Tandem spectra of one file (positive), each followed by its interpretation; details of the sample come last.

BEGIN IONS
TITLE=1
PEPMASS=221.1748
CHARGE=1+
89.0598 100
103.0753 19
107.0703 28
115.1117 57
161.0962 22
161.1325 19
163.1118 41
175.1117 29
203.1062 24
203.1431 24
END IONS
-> Likely formula C11H24O4 ([M+H]+, ion C11H25O4+). Estimated probability 0.89. Eluted at 6.3 min.
Fragment ions: 89.0598: C4H9O2+ loss of C7H16O2; 103.0753: C5H11O2+ loss of C6H14O2; 107.0703: C4H11O3+ loss of C7H14O; 115.1117: C7H15O+ loss of C4H10O3

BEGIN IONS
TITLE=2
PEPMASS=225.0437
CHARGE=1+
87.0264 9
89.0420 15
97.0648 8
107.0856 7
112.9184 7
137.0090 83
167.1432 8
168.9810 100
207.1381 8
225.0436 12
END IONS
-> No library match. Formula candidates: C8H9N4O2S+ (54% of fragment height). Neutral losses: C4H8 to 168.9810. Small ions: 97.0648 C6H9O+. Eluted at 6.9 min.

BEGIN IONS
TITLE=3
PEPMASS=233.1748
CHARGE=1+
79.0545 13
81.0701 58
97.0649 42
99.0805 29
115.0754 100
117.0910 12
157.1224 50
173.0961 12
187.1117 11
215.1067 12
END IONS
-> Likely formula C12H24O4 ([M+H]+, ion C12H25O4+). Estimated probability 0.70. Eluted at 6.4 min.
Fragment ions: 79.0545: C6H7+ loss of C6H18O4; 81.0701: C6H9+ loss of C6H16O4; 97.0649: C6H9O+ loss of C6H16O3; 99.0805: C6H11O+ loss of C6H14O3; 115.0754: C6H11O2+ loss of C6H14O2; 117.0910: C6H13O2+ loss of C6H12O2; 157.1224: C9H17O2+ loss of C3H8O2

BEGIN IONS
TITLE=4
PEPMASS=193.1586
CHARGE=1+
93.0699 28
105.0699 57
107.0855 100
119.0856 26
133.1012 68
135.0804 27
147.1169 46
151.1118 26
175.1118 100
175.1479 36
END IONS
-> Composition C13H21O+; not identified further. Estimated probability 1.00. Eluted at 6.4 min.
Fragment ions: 93.0699: C7H9+ loss of C6H12O; 105.0699: C8H9+ loss of C5H12O; 107.0855: C8H11+ loss of C5H10O; 119.0856: C9H11+ loss of C4H10O; 133.1012: C10H13+ loss of C3H8O; 135.0804: C9H11O+ loss of C4H10; 147.1169: C11H15+ loss of C2H6O; 151.1118: C10H15O+ loss of C3H6; 175.1479: C13H19+ loss of H2O

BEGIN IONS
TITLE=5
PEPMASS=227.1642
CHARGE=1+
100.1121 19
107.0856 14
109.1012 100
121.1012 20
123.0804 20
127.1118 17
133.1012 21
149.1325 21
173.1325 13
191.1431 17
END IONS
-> Likely formula C13H22O3 ([M+H]+, ion C13H23O3+). Estimated probability 0.89. Eluted at 6.8 min.
Fragment ions: 107.0856: C8H11+ loss of C5H12O3; 109.1012: C8H13+ loss of C5H10O3; 121.1012: C9H13+ loss of C4H10O3; 123.0804: C8H11O+ loss of C5H12O2; 127.1118: C8H15O+ loss of C5H8O2; 133.1012: C10H13+ loss of C3H10O3; 149.1325: C11H17+ loss of C2H6O3; 173.1325: C13H17+ loss of 3 H2O; 191.1431: C13H19O+ loss of 2 H2O

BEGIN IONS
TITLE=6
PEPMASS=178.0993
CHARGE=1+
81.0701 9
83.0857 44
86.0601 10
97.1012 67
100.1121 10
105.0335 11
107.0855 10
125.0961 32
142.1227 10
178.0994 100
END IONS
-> [M+H]+ of C8H16ClNO; best candidate, uncertain: 8-chlorooctanamide, NC(=O)CCCCCCCCl. Class: Fatty Acyls. Estimated probability 0.64. Eluted at 6.7 min.
Possible structures for C8H16ClNO [M+H]+ (probability): 8-chlorooctanamide, NC(=O)CCCCCCCCl (0.64); something else (0.36)
Fragment ions: 81.0701: C6H9+ loss of C2H8ClNO; 83.0857: C6H11+ loss of C2H6ClNO; 86.0601: C4H8NO+ loss of C4H9Cl; 97.1012: C7H13+ loss of CH4ClNO; 100.1121: C6H14N+ loss of C2H3ClO; 142.1227: C8H16NO+ loss of HCl; 178.0994: C8H17ClNO+ (precursor)

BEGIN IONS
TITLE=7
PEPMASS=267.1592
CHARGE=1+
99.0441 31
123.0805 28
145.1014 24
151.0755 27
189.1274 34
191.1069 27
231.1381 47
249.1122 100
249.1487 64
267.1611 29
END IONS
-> Composition C15H23O4+; not identified further. Estimated probability 1.00. Eluted at 6.6 min.
Fragment ions: 99.0441: C5H7O2+ loss of C10H16O2; 123.0805: C8H11O+ loss of C7H12O3; 145.1014: C11H13+ loss of C4H10O4; 151.0755: C9H11O2+ loss of C6H12O2; 189.1274: C13H17O+ loss of C2H6O3; 191.1069: C12H15O2+ loss of C3H8O2; 231.1381: C15H19O2+ loss of 2 H2O; 249.1487: C15H21O3+ loss of H2O; 267.1611: C15H23O4+ (precursor)

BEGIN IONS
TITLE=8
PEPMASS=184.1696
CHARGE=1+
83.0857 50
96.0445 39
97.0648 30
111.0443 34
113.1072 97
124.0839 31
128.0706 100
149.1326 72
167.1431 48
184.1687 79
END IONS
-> Composition C11H22NO+; not identified further. Eluted at 6.7 min.

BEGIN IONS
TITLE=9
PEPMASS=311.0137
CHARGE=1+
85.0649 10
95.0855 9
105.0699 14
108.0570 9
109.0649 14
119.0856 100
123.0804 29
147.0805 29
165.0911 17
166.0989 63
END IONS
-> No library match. Formula: undetermined. Small ions: 109.0649 C7H9O+, 105.0699 C8H9+, 95.0855 C7H11+, 85.0649 C5H9O+. Eluted at 7.0 min.

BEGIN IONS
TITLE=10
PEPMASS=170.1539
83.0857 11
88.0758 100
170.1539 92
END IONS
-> Likely formula C10H19NO ([M+H]+, ion C10H20NO+). Estimated probability 0.76. Eluted at 6.6 min.
Fragment ions: 83.0857: C6H11+ loss of C4H9NO; 88.0758: C4H10NO+ loss of C6H10; 170.1539: C10H20NO+ (precursor)

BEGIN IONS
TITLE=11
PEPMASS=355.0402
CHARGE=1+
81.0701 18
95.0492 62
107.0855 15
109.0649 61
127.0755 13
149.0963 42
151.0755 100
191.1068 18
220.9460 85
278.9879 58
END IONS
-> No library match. Formula candidates: C13H16BrN4O3+ (94% of fragment height); C16H16ClO5S+ (94% of fragment height). Small ions: 151.0755 C9H11O2+, 149.0963 C10H13O+, 127.0755 C7H11O2+, 109.0649 C7H9O+, 107.0855 C8H11+, 95.0492 C6H7O+, 81.0701 C6H9+. Eluted at 6.3 min.

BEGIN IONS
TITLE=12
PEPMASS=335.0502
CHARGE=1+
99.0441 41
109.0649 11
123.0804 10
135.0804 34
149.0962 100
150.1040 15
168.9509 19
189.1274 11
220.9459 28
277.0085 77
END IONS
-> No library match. Formula candidates: C17H16ClO3S+ (92% of fragment height). Small ions: 123.0804 C8H11O+, 109.0649 C7H9O+, 99.0441 C5H7O2+. Eluted at 6.4 min.

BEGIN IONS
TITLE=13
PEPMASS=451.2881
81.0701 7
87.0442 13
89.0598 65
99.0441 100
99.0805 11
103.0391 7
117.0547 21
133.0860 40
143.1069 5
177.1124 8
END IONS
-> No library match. Formula: undetermined. Small ions: 133.0860 C6H13O3+, 117.0547 C5H9O3+, 103.0391 C4H7O3+, 99.0805 C6H11O+, 99.0441 C5H7O2+, 89.0598 C4H9O2+, 87.0442 C4H7O2+, 81.0701 C6H9+. Eluted at 6.3 min.

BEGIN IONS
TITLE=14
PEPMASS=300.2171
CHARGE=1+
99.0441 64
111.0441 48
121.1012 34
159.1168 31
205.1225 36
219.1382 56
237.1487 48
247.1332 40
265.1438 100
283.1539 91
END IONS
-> Ion formula probably C16H30NO4+. A better scan would help confirm this. Estimated probability 0.70. Eluted at 7.1 min.
Fragment ions: 99.0441: C5H7O2+; 111.0441: C6H7O2+ loss of C10H23NO2; 121.1012: C9H13+ loss of C7H17NO4; 159.1168: C12H15+ loss of C4H15NO4; 205.1225: C13H17O2+ loss of C3H13NO2; 219.1382: C14H19O2+ loss of C2H11NO2; 237.1487: C14H21O3+ loss of C2H9NO

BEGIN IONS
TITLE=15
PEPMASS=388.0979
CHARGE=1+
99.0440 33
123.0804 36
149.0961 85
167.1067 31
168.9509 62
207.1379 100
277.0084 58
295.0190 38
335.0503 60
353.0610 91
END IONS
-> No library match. Formula candidates: C10H24NNaO11P+ (93% of fragment height). Neutral losses: H2O + NH3 to 353.0610. Small ions: 167.1067 C10H15O2+, 149.0961 C10H13O+, 123.0804 C8H11O+, 99.0440 C5H7O2+. Eluted at 6.4 min.

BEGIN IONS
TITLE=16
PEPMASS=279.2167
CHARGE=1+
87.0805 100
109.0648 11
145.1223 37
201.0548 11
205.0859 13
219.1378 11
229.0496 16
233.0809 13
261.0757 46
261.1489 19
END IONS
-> Likely formula C14H30O5 ([M+H]+, ion C14H31O5+). Class: Organooxygen compounds. A better scan would help confirm this. Estimated probability 0.88. Eluted at 6.8 min.
Possible structures for C14H30O5 [M+H]+ (probability): CCOCC(C)OCC(C)OCC(C)OCC(C)O (0.19); 2-[2-[2-(2-ethoxypropoxy)propoxy]propoxy]propan-1-ol, CCOC(C)COC(C)COC(C)COC(C)CO (0.03); something else (0.78)
Fragment ions: 87.0805: C5H11O+ loss of C9H20O4; 109.0648: C7H9O+ loss of C7H22O4; 145.1223: C8H17O2+ loss of C6H14O3

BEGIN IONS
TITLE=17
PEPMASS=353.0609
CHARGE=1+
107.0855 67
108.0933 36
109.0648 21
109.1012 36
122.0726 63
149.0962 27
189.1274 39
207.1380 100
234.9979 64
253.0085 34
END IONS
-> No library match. Formula: undetermined. Small ions: 149.0962 C10H13O+, 109.1012 C8H13+, 109.0648 C7H9O+, 107.0855 C8H11+. Eluted at 7.1 min.

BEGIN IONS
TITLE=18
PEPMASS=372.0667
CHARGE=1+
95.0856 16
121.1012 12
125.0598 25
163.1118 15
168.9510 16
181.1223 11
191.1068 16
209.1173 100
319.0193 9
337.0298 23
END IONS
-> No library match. Formula candidates: C16H19ClNO5S+ (96% of fragment height); C15H19NO6PS+ (96% of fragment height). Neutral losses: H2O + NH3 to 337.0298. Small ions: 163.1118 C11H15O+, 125.0598 C7H9O2+, 121.1012 C9H13+, 95.0856 C7H11+. Eluted at 6.7 min.

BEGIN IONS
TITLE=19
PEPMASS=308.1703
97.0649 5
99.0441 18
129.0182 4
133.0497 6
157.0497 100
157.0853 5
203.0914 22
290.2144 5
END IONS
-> Likely formula C13H22O7 ([M+NH4]+, ion C13H26NO7+). Estimated probability 0.85. Eluted at 7.0 min.
Fragment ions: 97.0649: C6H9O+; 99.0441: C5H7O2+; 129.0182: C5H5O4+ loss of C8H21NO3; 133.0497: C5H9O4+ loss of C8H17NO3; 157.0497: C7H9O4+ loss of C6H17NO3; 157.0853: C8H13O3+ loss of C5H13NO4; 203.0914: C9H15O5+ loss of C4H11NO2

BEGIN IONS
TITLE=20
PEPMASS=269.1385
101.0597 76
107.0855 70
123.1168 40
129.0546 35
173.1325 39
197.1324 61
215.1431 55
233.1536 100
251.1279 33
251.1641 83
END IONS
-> Composition C14H21O5+; not identified further. Estimated probability 0.91. Eluted at 7.1 min.
Fragment ions: 101.0597: C5H9O2+ loss of C9H12O3; 107.0855: C8H11+ loss of C6H10O5; 123.1168: C9H15+ loss of C5H6O5; 129.0546: C6H9O3+ loss of C8H12O2; 173.1325: C13H17+ loss of CH4O5; 251.1279: C14H19O4+ loss of H2O

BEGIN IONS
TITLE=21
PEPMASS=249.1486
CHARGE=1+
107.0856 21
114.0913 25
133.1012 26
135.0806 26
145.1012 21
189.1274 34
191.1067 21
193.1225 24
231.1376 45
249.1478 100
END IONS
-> Likely formula C15H20O3 ([M+H]+, ion C15H21O3+). Estimated probability 0.81. Eluted at 6.8 min.
Fragment ions: 107.0856: C8H11+ loss of C7H10O3; 133.1012: C10H13+ loss of C5H8O3; 135.0806: C9H11O+ loss of C6H10O2; 145.1012: C11H13+ loss of C4H8O3; 189.1274: C13H17O+ loss of C2H4O2; 191.1067: C12H15O2+ loss of C3H6O; 193.1225: C12H17O2+ loss of C3H4O; 231.1376: C15H19O2+ loss of H2O; 249.1478: C15H21O3+ (precursor)

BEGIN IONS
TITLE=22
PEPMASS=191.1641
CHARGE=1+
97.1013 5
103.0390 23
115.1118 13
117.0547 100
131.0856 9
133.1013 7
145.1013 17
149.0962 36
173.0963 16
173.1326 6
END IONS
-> Composition C10H23O3+; not identified further. A better scan would help confirm this. Much of the strong signal is not assigned to this ion. Eluted at 7.1 min.

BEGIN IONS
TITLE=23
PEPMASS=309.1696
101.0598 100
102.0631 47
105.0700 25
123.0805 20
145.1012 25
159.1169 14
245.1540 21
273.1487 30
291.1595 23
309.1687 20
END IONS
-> Likely formula C17H24O5 ([M+H]+, ion C17H25O5+). Estimated probability 0.79. Eluted at 6.5 min.
Fragment ions: 101.0598: C5H9O2+; 105.0700: C8H9+; 123.0805: C8H11O+ loss of C9H14O4; 145.1012: C11H13+ loss of C6H12O5; 159.1169: C12H15+ loss of C5H10O5; 245.1540: C16H21O2+ loss of CH2O2 + H2O; 273.1487: C17H21O3+ loss of 2 H2O; 291.1595: C17H23O4+ loss of H2O; 309.1687: C17H25O5+ (precursor)

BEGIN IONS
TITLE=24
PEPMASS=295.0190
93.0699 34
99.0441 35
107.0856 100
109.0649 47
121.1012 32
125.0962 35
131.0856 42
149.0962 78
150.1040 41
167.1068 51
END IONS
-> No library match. Formula: undetermined. Small ions: 93.0699 C7H9+. Eluted at 6.3 min.

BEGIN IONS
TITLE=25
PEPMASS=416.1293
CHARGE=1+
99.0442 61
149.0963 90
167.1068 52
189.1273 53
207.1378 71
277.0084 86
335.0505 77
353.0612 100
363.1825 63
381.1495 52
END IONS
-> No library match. Formula: undetermined. Small ions: 167.1068 C10H15O2+, 149.0963 C10H13O+, 99.0442 C5H7O2+. Eluted at 6.4 min.

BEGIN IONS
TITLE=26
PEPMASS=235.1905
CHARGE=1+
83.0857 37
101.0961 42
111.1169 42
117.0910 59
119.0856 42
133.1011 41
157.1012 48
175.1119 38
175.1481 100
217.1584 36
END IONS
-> Composition C12H27O4+; not identified further. A better scan would help confirm this. Eluted at 6.6 min.

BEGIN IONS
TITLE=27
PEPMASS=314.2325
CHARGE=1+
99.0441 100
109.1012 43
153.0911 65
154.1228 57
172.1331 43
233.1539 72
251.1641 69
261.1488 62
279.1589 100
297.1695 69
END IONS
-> Ion formula probably C17H32NO4+. Estimated probability 0.64. Eluted at 6.9 min.
Fragment ions: 99.0441: C5H7O2+; 109.1012: C8H13+; 153.0911: C9H13O2+ loss of C8H19NO2; 154.1228: C9H16NO+ loss of C8H16O3; 172.1331: C9H18NO2+ loss of C8H14O2; 233.1539: C15H21O2+ loss of C2H11NO2; 251.1641: C15H23O3+ loss of C2H9NO

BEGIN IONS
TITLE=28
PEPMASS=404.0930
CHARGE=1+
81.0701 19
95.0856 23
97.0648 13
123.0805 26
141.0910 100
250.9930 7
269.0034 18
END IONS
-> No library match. Formula candidates: C23H15FNO5+ (86% of fragment height); C14H18N3O11+ (86% of fragment height); C16H23NO7PS+ (93% of fragment height). Small ions: 141.0910 C8H13O2+, 123.0805 C8H11O+, 97.0648 C6H9O+, 95.0856 C7H11+, 81.0701 C6H9+. Eluted at 7.1 min.

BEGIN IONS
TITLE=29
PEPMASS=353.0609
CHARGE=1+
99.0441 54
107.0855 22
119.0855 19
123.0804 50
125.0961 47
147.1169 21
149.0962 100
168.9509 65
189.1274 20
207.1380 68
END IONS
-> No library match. Formula: undetermined. Small ions: 149.0962 C10H13O+, 147.1169 C11H15+, 125.0961 C8H13O+, 123.0804 C8H11O+, 119.0855 C9H11+, 107.0855 C8H11+, 99.0441 C5H7O2+. Eluted at 6.5 min.

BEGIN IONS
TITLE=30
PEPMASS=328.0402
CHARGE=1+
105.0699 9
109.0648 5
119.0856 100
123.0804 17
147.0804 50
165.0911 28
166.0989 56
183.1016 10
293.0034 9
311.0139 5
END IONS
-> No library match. Formula candidates: C14H15ClNO4S+ (96% of fragment height). Small ions: 123.0804 C8H11O+, 119.0856 C9H11+, 105.0699 C8H9+. Eluted at 7.0 min.

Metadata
Source given for the study: environmental samples
MS platform: Q Exactive
Preparation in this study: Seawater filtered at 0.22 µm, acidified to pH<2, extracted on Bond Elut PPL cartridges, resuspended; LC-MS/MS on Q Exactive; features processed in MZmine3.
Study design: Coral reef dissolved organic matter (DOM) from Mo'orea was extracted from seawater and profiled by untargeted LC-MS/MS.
Material: seawater DOM (PPL extract)
Method: Q Exactive LC-MS/MS, PPL extract
Setting: coral reef, Mo'orea
Study: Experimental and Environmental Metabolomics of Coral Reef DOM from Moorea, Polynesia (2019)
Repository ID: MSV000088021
